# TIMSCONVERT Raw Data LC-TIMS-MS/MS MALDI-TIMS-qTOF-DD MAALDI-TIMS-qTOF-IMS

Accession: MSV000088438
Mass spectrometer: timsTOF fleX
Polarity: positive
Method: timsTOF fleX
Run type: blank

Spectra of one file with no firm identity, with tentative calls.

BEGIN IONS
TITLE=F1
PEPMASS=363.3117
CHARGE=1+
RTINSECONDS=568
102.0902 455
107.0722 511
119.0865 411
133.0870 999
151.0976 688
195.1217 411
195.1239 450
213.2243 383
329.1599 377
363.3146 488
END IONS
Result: Peaks explained: 195.1239 C8H19O5+, 151.0976 C6H15O4+, 119.0865 C9H11+. Tentatively 3,6,9,12-Tetraoxatetracosan-1-ol, CCCCCCCCCCCCOCCOCCOCCOCCO or a related isomer (C20H42O5, [M+H]+). Confidence 0.53.
Ranked candidates for C20H42O5 [M+H]+: 3,6,9,12-Tetraoxatetracosan-1-ol, CCCCCCCCCCCCOCCOCCOCCOCCO, p=42% | 2-[2-[2-[2-(4-methylundecoxy)ethoxy]ethoxy]ethoxy]ethanol, CCCCCCCC(C)CCCOCCOCCOCCOCCO, p=4% | 2-[2-[2-[2-(3-methylundecoxy)ethoxy]ethoxy]ethoxy]ethanol, CCCCCCCCC(C)CCOCCOCCOCCOCCO, p=3% | not listed, p=51%

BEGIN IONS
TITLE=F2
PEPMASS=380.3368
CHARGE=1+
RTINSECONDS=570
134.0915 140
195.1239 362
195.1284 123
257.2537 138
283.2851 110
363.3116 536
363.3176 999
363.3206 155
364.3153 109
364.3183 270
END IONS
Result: Losses from the precursor: NH3 to 363.3116. Tentative composition C20H46NO5+. This ion alone may not settle the call.

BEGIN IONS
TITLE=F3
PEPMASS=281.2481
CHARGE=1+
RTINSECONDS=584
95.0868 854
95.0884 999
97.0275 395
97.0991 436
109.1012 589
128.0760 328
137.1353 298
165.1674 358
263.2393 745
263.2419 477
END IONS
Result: Losses from the precursor: H2O to 263.2393. Fragments: 263.2393 C18H31O+, 95.0868 C7H11+. Tentative composition C18H33O2+. Some main peaks are unassigned, so the spectrum may be mixed.

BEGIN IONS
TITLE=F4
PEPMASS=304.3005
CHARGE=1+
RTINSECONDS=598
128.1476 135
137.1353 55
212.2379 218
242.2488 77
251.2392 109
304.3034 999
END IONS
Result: Tentatively Benzododecinium, CCCCCCCCCCCC[N+](C)(C)Cc1ccccc1 or a related isomer (C21H38N, [M]+).

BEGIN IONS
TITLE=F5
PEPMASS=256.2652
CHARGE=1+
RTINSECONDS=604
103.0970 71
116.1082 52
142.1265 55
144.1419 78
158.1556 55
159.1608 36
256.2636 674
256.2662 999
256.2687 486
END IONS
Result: Tentative composition C16H34NO+. This scan alone may not settle the call.

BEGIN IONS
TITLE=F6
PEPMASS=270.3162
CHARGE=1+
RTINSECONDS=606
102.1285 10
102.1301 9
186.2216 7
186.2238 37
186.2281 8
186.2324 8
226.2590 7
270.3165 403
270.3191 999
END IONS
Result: Tentative composition C18H40N+. This scan alone may not settle the call.

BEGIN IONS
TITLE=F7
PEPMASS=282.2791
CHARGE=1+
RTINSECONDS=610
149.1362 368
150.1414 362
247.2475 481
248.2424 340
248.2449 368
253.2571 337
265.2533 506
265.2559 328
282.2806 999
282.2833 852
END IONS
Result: Losses from the precursor: NH3 to 265.2533. Tentative composition C18H36NO+.

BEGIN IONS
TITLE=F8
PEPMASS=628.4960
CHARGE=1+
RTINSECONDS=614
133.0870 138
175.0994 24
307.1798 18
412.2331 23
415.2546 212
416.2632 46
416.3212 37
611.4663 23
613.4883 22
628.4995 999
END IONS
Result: Losses from the precursor: NH3 to 611.4663. Tentative composition C32H70NO10+. This scan alone may not settle the call. Confidence 0.71.

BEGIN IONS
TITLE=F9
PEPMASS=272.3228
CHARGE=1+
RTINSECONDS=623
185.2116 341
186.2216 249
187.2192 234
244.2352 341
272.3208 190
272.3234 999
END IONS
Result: Tentative composition C18H40N+. What was isolated is the M+2 isotope of that ion.

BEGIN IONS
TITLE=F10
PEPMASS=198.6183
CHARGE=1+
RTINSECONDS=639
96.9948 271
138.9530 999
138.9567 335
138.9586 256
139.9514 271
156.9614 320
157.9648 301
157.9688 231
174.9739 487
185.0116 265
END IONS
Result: Reads as inorganic or metal-containing ion. Confidence 0.65.

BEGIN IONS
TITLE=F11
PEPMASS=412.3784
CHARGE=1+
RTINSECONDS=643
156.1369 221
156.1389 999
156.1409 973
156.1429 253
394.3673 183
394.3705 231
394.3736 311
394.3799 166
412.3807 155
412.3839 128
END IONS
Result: Losses from the precursor: H2O to 394.3705, H2O to 394.3673. Main product ions: 394.3705 C25H48NO2+, 156.1389 C9H18NO+, 156.1369 C9H18NO+. Tentatively the lipid Cer 25:1;O2 (C25H49NO3, [M+H]+).

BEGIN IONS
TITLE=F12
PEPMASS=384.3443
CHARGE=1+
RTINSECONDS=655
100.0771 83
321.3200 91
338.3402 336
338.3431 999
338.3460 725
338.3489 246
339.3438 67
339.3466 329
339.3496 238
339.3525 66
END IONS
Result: Losses from the precursor: CH2O2 to 338.3402. Assigned ions: 338.3431 C22H44NO+, 338.3402 C22H44NO+, 100.0771 C5H10NO+. Tentative composition C23H46NO3+. Confidence 0.66.

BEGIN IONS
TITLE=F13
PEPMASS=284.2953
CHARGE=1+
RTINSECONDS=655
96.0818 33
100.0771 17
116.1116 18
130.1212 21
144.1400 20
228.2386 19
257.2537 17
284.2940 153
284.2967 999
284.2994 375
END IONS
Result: Main product ions: 130.1212 C7H16NO+, 96.0818 C6H10N+. Tentative composition C18H38NO+.

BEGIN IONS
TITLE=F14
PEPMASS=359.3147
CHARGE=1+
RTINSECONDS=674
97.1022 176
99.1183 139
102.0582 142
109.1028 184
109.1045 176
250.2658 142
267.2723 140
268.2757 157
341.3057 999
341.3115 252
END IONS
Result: Losses from the precursor: H2O to 341.3057. Assigned ions: 341.3057 C21H41O3+, 99.1183 C7H15+, 97.1022 C7H13+. Tentatively the lipid MG 18:0 (C21H42O4, [M+H]+). Confidence 0.67.

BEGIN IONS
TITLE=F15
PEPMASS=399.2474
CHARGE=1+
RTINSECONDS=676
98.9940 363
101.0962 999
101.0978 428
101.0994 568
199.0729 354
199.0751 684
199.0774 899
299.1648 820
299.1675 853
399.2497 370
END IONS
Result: Main product ions: 199.0729 C6H16O5P+, 101.0962 C6H13O+. Tentatively Tri(butoxyethyl)phosphate, CCCCOCCOP(=O)(OCCOCCCC)OCCOCCCC (C18H39O7P, [M+H]+). Some main peaks are unassigned, so the spectrum may be mixed.

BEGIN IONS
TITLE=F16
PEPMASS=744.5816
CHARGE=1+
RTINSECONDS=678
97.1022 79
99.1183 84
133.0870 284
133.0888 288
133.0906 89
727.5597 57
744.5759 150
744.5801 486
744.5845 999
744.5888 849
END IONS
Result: Losses from the precursor: NH3 to 727.5597. Peaks explained: 727.5597 C38H79O12+, 99.1183 C7H15+, 97.1022 C7H13+. Tentative composition C38H82NO12+. Confidence 0.57.

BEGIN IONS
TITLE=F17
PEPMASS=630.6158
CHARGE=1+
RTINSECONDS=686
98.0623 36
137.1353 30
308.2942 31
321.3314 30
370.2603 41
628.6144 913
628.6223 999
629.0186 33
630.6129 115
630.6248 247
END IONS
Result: Reads as inorganic or metal-containing ion. Confidence 0.80.

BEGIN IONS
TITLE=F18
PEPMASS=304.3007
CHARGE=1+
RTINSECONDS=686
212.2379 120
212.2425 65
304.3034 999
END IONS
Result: Tentative composition C21H38N+.

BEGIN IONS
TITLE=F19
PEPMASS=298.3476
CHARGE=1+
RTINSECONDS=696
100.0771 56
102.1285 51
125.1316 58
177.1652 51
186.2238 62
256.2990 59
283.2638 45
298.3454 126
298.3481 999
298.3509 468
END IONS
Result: Losses from the precursor: C3H6 to 256.2990. Fragments: 256.2990 C17H38N+, 125.1316 C9H17+, 102.1285 C6H16N+. Tentative composition C20H44N+.

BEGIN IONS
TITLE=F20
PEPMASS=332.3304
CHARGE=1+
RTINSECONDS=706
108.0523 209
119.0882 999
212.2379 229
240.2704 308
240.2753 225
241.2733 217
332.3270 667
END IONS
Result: Tentative composition C23H42N+. This scan alone may not settle the call.

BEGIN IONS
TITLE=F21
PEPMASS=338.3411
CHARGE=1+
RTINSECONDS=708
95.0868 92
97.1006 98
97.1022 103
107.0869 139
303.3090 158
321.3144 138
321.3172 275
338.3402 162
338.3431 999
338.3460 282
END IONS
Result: Losses from the precursor: NH3 to 321.3144. Likely formula C22H43NO ([M+H]+, ion C22H44NO+). This scan alone may not settle the call. Confidence 0.75.

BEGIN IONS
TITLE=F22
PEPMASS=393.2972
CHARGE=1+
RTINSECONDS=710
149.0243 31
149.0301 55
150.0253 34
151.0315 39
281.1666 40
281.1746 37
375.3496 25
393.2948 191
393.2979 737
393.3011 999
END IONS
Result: Tentative composition C22H42NaO4+.

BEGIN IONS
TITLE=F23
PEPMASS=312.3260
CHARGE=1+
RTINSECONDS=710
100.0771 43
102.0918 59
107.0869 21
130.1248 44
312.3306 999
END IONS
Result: Main product ions: 102.0918 C5H12NO+, 100.0771 C5H10NO+. Tentative composition C20H42NO+. Confidence 0.53.

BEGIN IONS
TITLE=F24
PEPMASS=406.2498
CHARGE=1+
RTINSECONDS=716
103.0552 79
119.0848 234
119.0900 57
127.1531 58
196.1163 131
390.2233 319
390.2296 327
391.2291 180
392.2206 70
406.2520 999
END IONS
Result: Peaks explained: 390.2233 C29H28N+, 119.0848 C9H11+, 103.0552 C8H7+. Tentative composition C30H32N+.

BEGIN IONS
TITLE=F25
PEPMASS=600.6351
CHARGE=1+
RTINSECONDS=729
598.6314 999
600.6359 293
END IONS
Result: Reads as inorganic or metal-containing ion. Confidence 0.80.

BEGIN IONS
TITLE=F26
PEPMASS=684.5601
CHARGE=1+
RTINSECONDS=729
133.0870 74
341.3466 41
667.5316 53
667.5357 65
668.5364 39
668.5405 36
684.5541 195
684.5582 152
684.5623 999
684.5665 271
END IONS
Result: Losses from the precursor: NH3 to 667.5357, NH3 to 667.5316. Tentative composition C36H78NO10+. This spectrum alone may not be enough to confirm it. Confidence 0.62.

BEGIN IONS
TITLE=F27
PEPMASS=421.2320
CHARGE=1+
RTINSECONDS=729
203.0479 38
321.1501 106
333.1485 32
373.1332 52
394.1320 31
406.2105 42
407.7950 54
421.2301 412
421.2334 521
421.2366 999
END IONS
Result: Tentative composition C18H39NaO7P+.

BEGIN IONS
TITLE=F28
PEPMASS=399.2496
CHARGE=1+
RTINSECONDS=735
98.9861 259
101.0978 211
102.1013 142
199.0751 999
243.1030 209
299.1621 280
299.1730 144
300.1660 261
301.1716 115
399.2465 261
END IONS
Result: Ion formula C18H40O7P+; adduct and structure open.

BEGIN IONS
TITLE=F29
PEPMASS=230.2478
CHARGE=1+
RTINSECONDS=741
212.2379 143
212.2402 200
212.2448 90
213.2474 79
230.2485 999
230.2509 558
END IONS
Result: Losses from the precursor: H2O to 212.2379. Tentative composition C14H32NO+.

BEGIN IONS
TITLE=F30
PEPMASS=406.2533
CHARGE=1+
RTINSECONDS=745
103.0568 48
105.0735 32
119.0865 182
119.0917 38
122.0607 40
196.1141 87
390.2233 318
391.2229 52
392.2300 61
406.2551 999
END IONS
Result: Fragment formulas: 390.2233 C29H28N+, 119.0865 C9H11+. Best structure, with high confidence: diAMS, CC(C)(c1ccccc1)c1ccc(Nc2ccc(C(C)(C)c3ccccc3)cc2)cc1 (C30H31N, [M+H]+).

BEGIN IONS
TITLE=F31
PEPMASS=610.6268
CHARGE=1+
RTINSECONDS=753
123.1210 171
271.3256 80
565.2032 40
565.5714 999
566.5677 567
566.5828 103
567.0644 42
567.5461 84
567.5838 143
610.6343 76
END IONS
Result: Reads as inorganic or metal-containing ion. Confidence 0.80.

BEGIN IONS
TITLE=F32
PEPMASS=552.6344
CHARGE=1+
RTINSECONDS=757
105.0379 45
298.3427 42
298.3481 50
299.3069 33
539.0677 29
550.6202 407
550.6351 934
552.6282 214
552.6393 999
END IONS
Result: Reads as inorganic or metal-containing ion. Confidence 0.80.

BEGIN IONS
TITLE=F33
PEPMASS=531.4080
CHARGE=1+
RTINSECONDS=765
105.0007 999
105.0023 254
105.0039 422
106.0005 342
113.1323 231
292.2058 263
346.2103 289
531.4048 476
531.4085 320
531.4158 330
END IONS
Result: Main product ions: 113.1323 C8H17+, 105.0007 C3H5O2S+. Tentative composition C30H59O5S+.

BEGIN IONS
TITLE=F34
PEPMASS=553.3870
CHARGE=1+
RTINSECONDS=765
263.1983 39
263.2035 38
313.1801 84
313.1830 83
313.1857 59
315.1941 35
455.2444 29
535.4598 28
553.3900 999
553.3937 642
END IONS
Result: Tentative composition C30H58NaO5S+. This ion alone may not settle the call. Confidence 0.76.
